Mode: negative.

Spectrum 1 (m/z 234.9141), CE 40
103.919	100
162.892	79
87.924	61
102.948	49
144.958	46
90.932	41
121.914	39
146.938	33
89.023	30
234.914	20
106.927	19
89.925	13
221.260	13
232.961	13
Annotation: Likely inorganic or metal-containing ion. Estimated probability 0.65. The spectrum may be mixed. RT = 118 s

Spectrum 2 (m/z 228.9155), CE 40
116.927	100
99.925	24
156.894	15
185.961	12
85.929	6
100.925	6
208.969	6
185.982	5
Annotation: Likely inorganic or metal-containing ion. Estimated probability 0.65. The spectrum may be mixed. RT = 119 s

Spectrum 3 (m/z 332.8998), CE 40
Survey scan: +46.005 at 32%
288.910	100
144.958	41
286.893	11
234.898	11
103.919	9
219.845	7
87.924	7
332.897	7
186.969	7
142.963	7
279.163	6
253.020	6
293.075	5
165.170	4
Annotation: Likely inorganic or metal-containing ion. Estimated probability 0.65. RT = 118 s

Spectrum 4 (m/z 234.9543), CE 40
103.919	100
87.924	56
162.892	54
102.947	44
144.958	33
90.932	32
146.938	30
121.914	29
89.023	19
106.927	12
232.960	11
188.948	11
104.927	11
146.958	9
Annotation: Likely inorganic or metal-containing ion. Estimated probability 0.65. The spectrum may be mixed. RT = 119 s

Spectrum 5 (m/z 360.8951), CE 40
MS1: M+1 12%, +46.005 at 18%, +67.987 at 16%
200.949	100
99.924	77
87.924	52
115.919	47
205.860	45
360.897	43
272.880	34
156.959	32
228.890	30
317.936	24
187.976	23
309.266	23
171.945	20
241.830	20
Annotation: Likely inorganic or metal-containing ion. Estimated probability 0.65. RT = 119 s

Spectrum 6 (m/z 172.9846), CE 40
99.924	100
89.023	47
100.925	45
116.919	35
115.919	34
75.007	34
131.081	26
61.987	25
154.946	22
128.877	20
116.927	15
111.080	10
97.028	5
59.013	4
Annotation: Likely inorganic or metal-containing ion. Estimated probability 0.65. The spectrum may be mixed. RT = 118 s

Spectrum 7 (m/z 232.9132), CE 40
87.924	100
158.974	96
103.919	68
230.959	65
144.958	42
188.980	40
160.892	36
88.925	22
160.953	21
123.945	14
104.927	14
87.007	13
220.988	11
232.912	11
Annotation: Likely inorganic or metal-containing ion. Estimated probability 0.65. The spectrum may be mixed. RT = 119 s

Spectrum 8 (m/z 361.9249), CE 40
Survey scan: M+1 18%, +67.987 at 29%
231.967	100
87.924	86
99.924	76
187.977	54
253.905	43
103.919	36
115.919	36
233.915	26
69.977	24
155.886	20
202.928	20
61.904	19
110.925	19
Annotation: Likely inorganic or metal-containing ion. Estimated probability 0.65. RT = 118 s

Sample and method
Organism or sample type: Edwardsiella tarda
Mass spectrometer: Agilent 6470A
Time: 5 h
Treatment: control (no arginine)
Material: Bacterial cells
Medium: M9 minimal medium
Strain: ATCC 15947
Sample: sample source: Wild-type
Data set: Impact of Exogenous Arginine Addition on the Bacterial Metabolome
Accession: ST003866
